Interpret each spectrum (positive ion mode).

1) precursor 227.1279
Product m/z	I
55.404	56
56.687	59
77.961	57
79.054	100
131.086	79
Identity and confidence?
Ion formula C12H19O4+; adduct and structure open. Confidence 0.96.
Annotated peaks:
  79.054 C6H7+
  131.086 C10H11+ loss of C2H8O4

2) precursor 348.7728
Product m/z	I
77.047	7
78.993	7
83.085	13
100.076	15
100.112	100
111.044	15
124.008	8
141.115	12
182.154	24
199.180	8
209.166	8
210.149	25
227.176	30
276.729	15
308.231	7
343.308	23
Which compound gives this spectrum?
Low-mass fragments fit 111.044 C6H7O2+, 100.112 C6H14N+, 100.076 C5H10NO+, 83.085 C6H11+. No confident formula. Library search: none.

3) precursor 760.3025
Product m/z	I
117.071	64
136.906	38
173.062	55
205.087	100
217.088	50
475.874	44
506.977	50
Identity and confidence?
Ion formula C34H50NO18+; adduct and structure open.

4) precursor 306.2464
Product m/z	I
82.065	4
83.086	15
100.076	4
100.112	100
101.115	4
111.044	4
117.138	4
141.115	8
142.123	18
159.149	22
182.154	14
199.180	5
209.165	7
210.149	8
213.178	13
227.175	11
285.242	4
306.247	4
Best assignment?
Low-mass fragments fit 100.112 C6H14N+, 83.086 C6H11+. No confident formula. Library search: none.

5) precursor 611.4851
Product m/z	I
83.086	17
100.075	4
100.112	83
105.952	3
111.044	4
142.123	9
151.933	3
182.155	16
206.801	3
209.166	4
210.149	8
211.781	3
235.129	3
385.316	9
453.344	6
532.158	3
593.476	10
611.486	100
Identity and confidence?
Low-mass fragments fit 142.123 C8H16NO+, 111.044 C6H7O2+, 100.112 C6H14N+, 83.086 C6H11+. No confident formula. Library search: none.

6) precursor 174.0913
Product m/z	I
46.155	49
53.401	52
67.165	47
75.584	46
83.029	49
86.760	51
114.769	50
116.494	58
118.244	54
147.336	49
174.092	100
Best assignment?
Ion formula probably C11H12NO+. May be an in-source fragment. Some main peaks are unassigned, so the spectrum may be mixed.

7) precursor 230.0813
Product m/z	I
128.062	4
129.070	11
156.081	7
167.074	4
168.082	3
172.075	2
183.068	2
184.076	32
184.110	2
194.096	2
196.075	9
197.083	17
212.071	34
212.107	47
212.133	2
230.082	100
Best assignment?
Losses from the precursor: H2O to 212.071, CH2O2 to 184.076, C2H2O3 to 156.081. Low-mass fragments fit 172.075 C11H10NO+, 156.081 C11H10N+, 129.070 C10H9+. No confident formula. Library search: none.

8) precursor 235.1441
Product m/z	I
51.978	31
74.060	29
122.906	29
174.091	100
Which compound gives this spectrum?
Ion formula probably C13H19N2O2+. Confidence 0.88.
Annotated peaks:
  74.060 C3H8NO+
  174.091 C11H12NO+ loss of C2H7NO

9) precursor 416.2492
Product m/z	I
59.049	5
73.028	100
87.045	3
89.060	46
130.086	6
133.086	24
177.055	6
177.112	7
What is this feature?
C17H38NO10+; most likely C17H34O10 as [M+NH4]+. No structure assigned. Class: Carboxylic acids and derivatives. Confidence 0.88.
Structure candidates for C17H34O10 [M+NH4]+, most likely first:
  O=COCCOCCOCCOCCOCCOCCOCCOCCO (in silico) 0.21
  other 0.79
Annotated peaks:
  59.049 C3H7O+
  73.028 C3H5O2+
  89.060 C4H9O2+
  133.086 C6H13O3+
  177.055 C10H9O3+
  177.112 C8H17O4+

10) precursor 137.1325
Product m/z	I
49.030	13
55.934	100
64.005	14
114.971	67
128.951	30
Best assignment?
Ion formula probably C10H17+. Some main peaks are unassigned, so the spectrum may be mixed.

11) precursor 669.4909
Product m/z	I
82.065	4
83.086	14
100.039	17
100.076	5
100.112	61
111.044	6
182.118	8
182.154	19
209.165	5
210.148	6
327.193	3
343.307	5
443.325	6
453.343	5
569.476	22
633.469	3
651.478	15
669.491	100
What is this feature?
Low-mass fragments fit 111.044 C6H7O2+, 100.112 C6H14N+, 100.076 C5H10NO+, 100.039 C4H6NO2+, 83.086 C6H11+, 82.065 C5H8N+. No confident formula. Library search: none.

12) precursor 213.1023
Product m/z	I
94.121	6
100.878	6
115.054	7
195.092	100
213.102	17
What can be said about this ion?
C13H13N2O+; most likely C13H12N2O as [M+H]+. No structure assigned. Confidence 0.89.
Structure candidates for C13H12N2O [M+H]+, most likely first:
  Cordysinin C, CC(O)c1nccc2c1[nH]c1ccccc12 0.18
  other 0.82
Annotated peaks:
  115.054 C9H7+ loss of C4H6N2O
  195.092 C13H11N2+ loss of H2O
  213.102 C13H13N2O+ precursor

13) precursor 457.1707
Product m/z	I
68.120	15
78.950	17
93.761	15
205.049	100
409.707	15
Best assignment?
Ion formula probably C21H29O11+. Confidence 0.59.
Annotated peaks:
  205.049 C11H9O4+

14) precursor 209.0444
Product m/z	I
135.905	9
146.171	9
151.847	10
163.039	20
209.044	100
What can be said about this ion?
C10H9O5+; most likely C10H8O5 as [M+H]+. No structure assigned.

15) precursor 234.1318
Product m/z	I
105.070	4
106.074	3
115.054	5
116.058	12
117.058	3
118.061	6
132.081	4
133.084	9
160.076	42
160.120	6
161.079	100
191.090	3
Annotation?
Ion formula C13H17N2O2+; adduct and structure open. The selected precursor is its M+1 isotope peak.

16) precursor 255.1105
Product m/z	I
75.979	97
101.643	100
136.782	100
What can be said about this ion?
Ion formula C13H16N2NaO2+; adduct and structure open. This ion alone may not settle the call. Some main peaks are unassigned, so the spectrum may be mixed.

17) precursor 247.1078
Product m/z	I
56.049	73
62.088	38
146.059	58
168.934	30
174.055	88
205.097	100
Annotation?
C13H15N2O3+; most likely C13H14N2O3 as [M+H]+. No structure assigned. Confidence 0.86.
Annotated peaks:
  56.049 C3H6N+
  146.059 C9H8NO+
  174.055 C10H8NO2+ loss of C3H7NO
  205.097 C11H13N2O2+ loss of C2H2O

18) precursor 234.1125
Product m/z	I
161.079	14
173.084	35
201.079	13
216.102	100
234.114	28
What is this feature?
C13H16NO3+; most likely C13H15NO3 as [M+H]+. No structure assigned. Confidence 0.86.
Annotated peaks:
  173.084 C11H11NO+•
  201.079 C12H11NO2+•
  216.102 C13H14NO2+ loss of H2O
  234.114 C13H16NO3+ precursor

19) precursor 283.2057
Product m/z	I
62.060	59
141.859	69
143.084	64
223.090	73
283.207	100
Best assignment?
Ion formula C20H27O+; adduct and structure open. This ion alone may not settle the call. Some main peaks are unassigned, so the spectrum may be mixed.

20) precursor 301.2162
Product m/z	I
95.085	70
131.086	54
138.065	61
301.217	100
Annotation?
C20H29O2+; most likely C20H28O2 as [M+H]+. No structure assigned. Class: Prenol lipids. Confidence 0.77.
Structure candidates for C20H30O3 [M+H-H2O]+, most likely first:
  Steviol, C=C1CC23CCC4C(C)(C(=O)O)CCCC4(C)C2CCC1(O)C3 0.11
  other 0.89
Annotated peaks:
  95.085 C7H11+
  131.086 C10H11+
  301.217 C20H29O2+ precursor

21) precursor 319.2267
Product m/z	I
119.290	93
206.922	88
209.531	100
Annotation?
Ion formula C20H31O3+; adduct and structure open. This ion alone may not settle the call. Some main peaks are unassigned, so the spectrum may be mixed.

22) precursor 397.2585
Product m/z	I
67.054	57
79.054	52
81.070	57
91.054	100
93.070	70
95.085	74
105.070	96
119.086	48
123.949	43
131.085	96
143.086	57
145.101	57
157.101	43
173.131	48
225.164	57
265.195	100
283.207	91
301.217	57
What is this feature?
C22H37O6+; most likely C22H36O6 as [M+H]+. No structure assigned. Confidence 0.82.
Annotated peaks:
  67.054 C5H7+
  79.054 C6H7+
  81.070 C6H9+
  91.054 C7H7+
  93.070 C7H9+
  95.085 C7H11+
  105.070 C8H9+
  119.086 C9H11+
  131.085 C10H11+
  143.086 C11H11+
  145.101 C11H13+
  157.101 C12H13+
  265.195 C20H25+
  283.207 C20H27O+

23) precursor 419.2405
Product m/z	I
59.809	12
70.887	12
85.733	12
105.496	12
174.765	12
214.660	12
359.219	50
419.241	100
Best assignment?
Ion formula C22H36NaO6+; adduct and structure open. This ion alone may not settle the call.

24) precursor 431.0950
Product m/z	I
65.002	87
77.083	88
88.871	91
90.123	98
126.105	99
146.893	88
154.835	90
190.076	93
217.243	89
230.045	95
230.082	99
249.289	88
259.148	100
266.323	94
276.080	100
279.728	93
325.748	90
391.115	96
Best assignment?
Ion formula C19H20NaO10+; adduct and structure open. This ion alone may not settle the call. Some main peaks are unassigned, so the spectrum may be mixed.

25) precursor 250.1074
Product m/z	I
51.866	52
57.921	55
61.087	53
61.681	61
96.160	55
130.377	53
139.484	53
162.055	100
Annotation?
Ion formula probably C13H16NO4+. Some main peaks are unassigned, so the spectrum may be mixed.
